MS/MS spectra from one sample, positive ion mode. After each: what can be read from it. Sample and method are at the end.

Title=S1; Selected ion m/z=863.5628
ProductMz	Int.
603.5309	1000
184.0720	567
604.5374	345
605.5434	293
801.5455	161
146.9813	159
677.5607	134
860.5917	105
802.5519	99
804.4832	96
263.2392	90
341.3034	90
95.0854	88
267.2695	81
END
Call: Low-mass fragments fit 95.0854 C7H11+. RT 702 s.

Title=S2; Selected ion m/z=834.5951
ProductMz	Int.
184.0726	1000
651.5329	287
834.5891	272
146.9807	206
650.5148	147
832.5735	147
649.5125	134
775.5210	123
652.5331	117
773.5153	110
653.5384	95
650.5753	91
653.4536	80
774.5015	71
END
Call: Likely formula C48H84NO8P ([M+H]+, ion C48H85NO8P+). RT 703 s.
Annotated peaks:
650.5148 C42H68NO4+
653.4536 C37H66O7P+
775.5210 C45H76O8P+ (loss of C3H9N)
834.5891 precursor

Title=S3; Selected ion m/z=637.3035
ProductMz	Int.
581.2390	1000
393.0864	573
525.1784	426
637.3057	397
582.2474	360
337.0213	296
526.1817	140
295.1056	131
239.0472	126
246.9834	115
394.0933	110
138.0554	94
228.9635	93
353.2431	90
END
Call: Best ion formula, uncertain: C23H46N6NaO13+. A better scan would help confirm this. RT 704 s.
Annotated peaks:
138.0554 C7H8NO2+
394.0933 C12H21NNaO12+
581.2390 C19H38N6NaO13+ (loss of C4H8)
637.3057 precursor
Candidates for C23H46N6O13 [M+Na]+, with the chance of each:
Neomycin, NCC1OC(OC2C(CO)OC(OC3C(O)C(N)CC(N)C3OC3OC(CN)C(O)C(O)C3N)C2O)C(N)C(O)C1O (0.17)
other (0.83)

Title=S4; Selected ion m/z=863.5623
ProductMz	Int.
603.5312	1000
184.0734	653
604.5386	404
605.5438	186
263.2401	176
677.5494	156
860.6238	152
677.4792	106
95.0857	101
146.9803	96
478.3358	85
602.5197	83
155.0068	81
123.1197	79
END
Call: Low-mass fragments fit 95.0857 C7H11+. RT 707 s.

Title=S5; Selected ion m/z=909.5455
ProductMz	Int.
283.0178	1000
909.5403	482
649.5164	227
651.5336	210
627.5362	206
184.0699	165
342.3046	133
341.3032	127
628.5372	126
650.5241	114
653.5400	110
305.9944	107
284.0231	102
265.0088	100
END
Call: Likely the lipid PI 38:4 (C47H83O13P, [M+Na]+). RT 708 s.
Annotated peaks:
283.0178 C6H13NaO9P+
341.3032 C21H41O3+
627.5362 C41H71O4+
909.5403 precursor

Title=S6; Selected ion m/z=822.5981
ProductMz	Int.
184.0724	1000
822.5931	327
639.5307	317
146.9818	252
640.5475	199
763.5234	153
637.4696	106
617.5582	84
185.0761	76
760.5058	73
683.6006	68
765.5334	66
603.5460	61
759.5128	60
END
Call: Best ion formula, uncertain: C47H85NO8P+. RT 710 s.
Annotated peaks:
617.5582 C37H78O4P+
763.5234 C44H76O8P+ (loss of C3H9N)
822.5931 precursor

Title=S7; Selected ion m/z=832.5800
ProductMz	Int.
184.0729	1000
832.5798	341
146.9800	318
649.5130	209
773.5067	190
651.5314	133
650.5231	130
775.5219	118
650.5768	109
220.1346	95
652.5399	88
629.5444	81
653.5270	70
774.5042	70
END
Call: Best ion formula, uncertain: C46H84NNaO8P+. RT 715 s.
Annotated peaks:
773.5067 C43H75NaO8P+ (loss of C3H9N)
774.5042 C42H74NNaO8P+ (loss of C4H10)
775.5219 C43H77NaO8P+ (loss of C3H7N)
832.5798 precursor

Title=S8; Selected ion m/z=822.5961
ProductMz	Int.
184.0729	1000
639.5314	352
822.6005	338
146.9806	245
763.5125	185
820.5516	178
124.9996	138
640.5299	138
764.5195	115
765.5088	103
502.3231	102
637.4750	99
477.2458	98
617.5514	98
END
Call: Best ion formula, uncertain: C47H85NO8P+. RT 717 s.
Annotated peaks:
124.9996 C2H6O4P+
637.4750 C34H70O8P+
640.5299 C41H70NO4+
764.5195 C43H75NO8P+ (loss of C4H10)
822.6005 precursor

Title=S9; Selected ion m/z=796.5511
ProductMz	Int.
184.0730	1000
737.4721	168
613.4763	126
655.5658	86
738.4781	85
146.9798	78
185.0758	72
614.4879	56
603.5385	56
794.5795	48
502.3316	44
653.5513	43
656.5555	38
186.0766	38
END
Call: A weak lead: PC 36:5;O, C44H78NO9P, [M+H]+. A better scan would help confirm this. RT 719 s.
Annotated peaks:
653.5513 C43H73O4+
655.5658 C43H75O4+
737.4721 C41H70O9P+ (loss of C3H9N)

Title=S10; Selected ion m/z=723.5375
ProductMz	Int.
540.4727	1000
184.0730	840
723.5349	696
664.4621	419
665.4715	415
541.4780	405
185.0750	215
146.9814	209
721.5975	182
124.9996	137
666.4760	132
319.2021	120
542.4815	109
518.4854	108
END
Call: Best ion formula, uncertain: C39H77N2NaO6P+. RT 721 s.
Annotated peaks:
146.9814 C2H5NaO4P+
664.4621 C36H68NNaO6P+ (loss of C3H9N)
723.5349 precursor

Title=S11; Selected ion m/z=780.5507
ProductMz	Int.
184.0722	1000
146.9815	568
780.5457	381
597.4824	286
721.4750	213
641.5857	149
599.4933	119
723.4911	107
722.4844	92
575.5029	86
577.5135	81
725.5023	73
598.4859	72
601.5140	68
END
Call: Best ion formula, uncertain: C42H80NNaO8P+. RT 724 s.
Annotated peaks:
146.9815 C2H5NaO4P+
575.5029 C37H67O4+
721.4750 C39H71NaO8P+ (loss of C3H9N)
723.4911 C39H73NaO8P+ (loss of C3H7N)
725.5023 C39H75NaO8P+ (loss of C3H5N)
780.5457 precursor

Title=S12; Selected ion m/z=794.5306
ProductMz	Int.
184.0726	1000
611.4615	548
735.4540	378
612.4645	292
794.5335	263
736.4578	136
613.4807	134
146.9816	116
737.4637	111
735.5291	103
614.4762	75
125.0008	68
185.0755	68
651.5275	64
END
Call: Best ion formula, uncertain: C42H78NNaO9P+. A better scan would help confirm this. RT 725 s.
Annotated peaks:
146.9816 C2H5NaO4P+
735.4540 C39H69NaO9P+ (loss of C3H9N)
735.5291 C41H77NaO7P+ (loss of CHNO2)
794.5335 precursor

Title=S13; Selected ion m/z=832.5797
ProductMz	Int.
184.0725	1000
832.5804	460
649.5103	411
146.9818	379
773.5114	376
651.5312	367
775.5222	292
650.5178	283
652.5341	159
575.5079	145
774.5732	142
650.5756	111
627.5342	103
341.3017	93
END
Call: Best ion formula, uncertain: C46H84NNaO8P+. RT 727 s.
Annotated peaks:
146.9818 C2H5NaO4P+
341.3017 C21H41O3+
627.5342 C41H71O4+
775.5222 C43H77NaO8P+ (loss of C3H7N)
832.5804 precursor

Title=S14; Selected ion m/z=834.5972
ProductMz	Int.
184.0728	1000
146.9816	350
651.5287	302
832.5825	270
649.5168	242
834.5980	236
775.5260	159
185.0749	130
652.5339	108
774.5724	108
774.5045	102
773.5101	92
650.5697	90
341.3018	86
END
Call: Likely formula C48H84NO8P ([M+H]+, ion C48H85NO8P+). Likely class: Glycerophospholipids. RT 729 s.
Annotated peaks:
341.3018 C21H41O3+
650.5697 C40H76NO5+
774.5724 C46H81NO6P+ (loss of C2H4O2)
775.5260 C45H76O8P+ (loss of C3H9N)
834.5980 precursor

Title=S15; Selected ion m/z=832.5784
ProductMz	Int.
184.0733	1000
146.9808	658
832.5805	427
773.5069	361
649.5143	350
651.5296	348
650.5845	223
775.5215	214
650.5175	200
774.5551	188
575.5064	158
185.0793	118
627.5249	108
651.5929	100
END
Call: Best ion formula, uncertain: C48H83NO8P+. RT 732 s.
Annotated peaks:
773.5069 C45H74O8P+ (loss of C3H9N)
774.5551 C46H79O7P+•
775.5215 C45H76O8P+ (loss of C3H7N)
832.5805 precursor

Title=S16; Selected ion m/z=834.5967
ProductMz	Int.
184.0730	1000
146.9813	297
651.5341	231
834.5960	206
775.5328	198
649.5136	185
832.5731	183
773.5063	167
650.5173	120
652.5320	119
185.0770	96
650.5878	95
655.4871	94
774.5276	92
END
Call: Likely formula C48H84NO8P ([M+H]+, ion C48H85NO8P+). A better scan would help confirm this. RT 737 s.
Annotated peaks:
651.5341 C43H71O4+
834.5960 precursor

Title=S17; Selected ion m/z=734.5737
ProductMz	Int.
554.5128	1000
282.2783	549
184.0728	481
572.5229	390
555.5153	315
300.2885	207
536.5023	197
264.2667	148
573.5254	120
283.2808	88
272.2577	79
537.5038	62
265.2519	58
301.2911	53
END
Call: Neutral losses: C6H10O5 to 572.5229, C6H12O6 to 554.5128. RT 743 s.

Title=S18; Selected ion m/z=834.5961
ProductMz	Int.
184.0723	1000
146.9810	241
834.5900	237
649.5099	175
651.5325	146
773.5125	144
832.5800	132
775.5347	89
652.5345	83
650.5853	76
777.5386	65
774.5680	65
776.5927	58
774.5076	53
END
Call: Likely formula C48H84NO8P ([M+H]+, ion C48H85NO8P+). Likely class: Glycerophospholipids. RT 746 s.
Annotated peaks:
649.5099 C36H74O7P+
776.5927 C46H83NO6P+ (loss of C2H2O2)
777.5386 C45H78O8P+ (loss of C3H7N)
834.5900 precursor

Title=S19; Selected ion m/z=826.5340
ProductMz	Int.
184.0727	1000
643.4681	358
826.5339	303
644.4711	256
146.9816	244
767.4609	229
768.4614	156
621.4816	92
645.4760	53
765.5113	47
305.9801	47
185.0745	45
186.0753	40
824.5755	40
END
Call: A weak lead: PC 40:9;O, C48H78NO9P, [M+H-H2O]+. A better scan would help confirm this. RT 762 s.
Annotated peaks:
767.4609 C45H68O8P+ (loss of C3H9N)
768.4614 C44H67NO8P+ (loss of C4H10)
826.5339 precursor

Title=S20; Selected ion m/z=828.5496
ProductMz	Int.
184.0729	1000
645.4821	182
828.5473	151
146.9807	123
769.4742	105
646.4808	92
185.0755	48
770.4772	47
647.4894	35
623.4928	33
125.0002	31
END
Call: Best ion formula, uncertain: C46H80NNaO8P+. RT 782 s.
Annotated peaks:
146.9807 C2H5NaO4P+
769.4742 C43H71NaO8P+ (loss of C3H9N)
828.5473 precursor

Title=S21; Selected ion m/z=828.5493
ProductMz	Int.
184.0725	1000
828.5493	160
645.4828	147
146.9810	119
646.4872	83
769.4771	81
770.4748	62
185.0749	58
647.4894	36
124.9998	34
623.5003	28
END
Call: Best ion formula, uncertain: C46H80NNaO8P+. Likely class: Glycerophospholipids. RT 783 s.
Annotated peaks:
146.9810 C2H5NaO4P+
769.4771 C43H71NaO8P+ (loss of C3H9N)
770.4748 C42H70NNaO8P+ (loss of C4H10)
828.5493 precursor

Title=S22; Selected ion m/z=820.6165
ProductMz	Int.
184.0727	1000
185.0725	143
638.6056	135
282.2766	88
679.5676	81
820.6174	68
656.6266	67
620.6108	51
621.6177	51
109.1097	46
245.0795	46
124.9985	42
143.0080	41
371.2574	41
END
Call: Likely the lipid PC O-40:6 (C48H86NO7P, [M+H]+). RT 838 s.
Annotated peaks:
124.9985 C2H6O4P+
245.0795 C14H13O4+
282.2766 C18H36NO+
371.2574 C24H35O3+
620.6108 C44H78N+
621.6177 C41H81O3+
638.6056 C40H80NO4+
679.5676 C45H75O4+
820.6174 precursor

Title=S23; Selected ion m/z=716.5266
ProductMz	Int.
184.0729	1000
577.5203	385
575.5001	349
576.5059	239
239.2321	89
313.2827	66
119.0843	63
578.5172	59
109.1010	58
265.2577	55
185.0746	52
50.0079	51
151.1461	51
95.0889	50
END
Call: Low-mass fragments fit 119.0843 C9H11+, 109.1010 C8H13+. RT 840 s.

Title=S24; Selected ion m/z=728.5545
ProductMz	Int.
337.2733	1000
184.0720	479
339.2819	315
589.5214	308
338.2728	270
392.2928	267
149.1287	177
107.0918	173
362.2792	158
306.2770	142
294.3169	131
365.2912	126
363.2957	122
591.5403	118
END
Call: Best ion formula, uncertain: C41H79NO7P+. RT 841 s.
Annotated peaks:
306.2770 C20H36NO+
337.2733 C21H37O3+
362.2792 C19H41NO3P+
365.2912 C22H39NO3+•

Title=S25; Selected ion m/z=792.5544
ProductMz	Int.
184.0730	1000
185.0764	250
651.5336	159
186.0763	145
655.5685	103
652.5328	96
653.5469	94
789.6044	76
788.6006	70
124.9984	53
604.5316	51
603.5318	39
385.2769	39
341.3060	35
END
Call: Ion formula C45H79NO8P+; adduct and structure open. Likely class: Glycerophospholipids. A better scan would help confirm this. RT 845 s.
Annotated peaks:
124.9984 C2H6O4P+
651.5336 C43H71O4+
653.5469 C43H73O4+

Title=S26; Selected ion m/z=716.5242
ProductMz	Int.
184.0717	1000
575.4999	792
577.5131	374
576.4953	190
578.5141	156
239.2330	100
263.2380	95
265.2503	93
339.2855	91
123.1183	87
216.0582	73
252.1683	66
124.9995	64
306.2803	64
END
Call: Best ion formula, uncertain: C39H75NO8P+. RT 846 s.
Annotated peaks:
124.9995 C2H6O4P+
265.2503 C18H33O+
575.4999 C37H67O4+
576.4953 C36H66NO4+
577.5131 C37H69O4+

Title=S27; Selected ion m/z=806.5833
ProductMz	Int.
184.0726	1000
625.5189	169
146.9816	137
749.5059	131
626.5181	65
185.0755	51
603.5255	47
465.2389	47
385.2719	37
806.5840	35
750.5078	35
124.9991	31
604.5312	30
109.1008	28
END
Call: A weak lead: PC 35:1;O2, C43H84NO10P, [M+H]+. A better scan would help confirm this. RT 846 s.
Annotated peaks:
625.5189 C41H69O4+
806.5840 precursor

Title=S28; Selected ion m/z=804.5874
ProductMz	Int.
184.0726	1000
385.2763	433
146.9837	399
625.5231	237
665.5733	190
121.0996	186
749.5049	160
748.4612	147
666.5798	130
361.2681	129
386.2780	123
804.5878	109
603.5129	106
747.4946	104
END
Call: Ion formula C47H83NO7P+; adduct and structure open. A better scan would help confirm this. RT 854 s.
Annotated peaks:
121.0996 C9H13+
146.9837 C4H4O4P+
385.2763 C28H35N+•
804.5878 precursor

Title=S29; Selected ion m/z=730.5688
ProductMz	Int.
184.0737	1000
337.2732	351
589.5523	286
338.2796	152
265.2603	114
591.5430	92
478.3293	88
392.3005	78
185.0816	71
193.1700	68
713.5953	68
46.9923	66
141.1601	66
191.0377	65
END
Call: Best ion formula, uncertain: C41H81NO7P+. RT 860 s.
Annotated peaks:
337.2732 C21H37O3+
338.2796 C17H41NO3P+
478.3293 C24H49NO6P+
589.5523 C39H73O3+
591.5430 C35H76O4P+

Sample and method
Source: Mus musculus
Instrument: maXis
Preparation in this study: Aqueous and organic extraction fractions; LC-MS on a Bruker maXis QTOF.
Run details: extract: aqueous
Title: Mouse dataset
